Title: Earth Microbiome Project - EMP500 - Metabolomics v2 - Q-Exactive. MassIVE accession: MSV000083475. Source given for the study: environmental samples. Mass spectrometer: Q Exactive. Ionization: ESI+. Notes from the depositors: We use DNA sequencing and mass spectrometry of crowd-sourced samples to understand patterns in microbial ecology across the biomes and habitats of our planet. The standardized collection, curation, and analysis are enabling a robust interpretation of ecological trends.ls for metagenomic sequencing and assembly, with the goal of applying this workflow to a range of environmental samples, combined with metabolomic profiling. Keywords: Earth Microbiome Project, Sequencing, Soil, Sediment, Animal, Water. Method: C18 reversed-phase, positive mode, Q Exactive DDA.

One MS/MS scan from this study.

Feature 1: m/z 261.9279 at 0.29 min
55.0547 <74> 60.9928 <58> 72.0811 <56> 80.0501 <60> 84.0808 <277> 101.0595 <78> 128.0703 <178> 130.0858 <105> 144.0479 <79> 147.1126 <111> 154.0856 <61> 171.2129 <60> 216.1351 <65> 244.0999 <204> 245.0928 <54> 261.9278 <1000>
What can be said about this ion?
Low-mass fragments fit 55.0547 C4H7+.
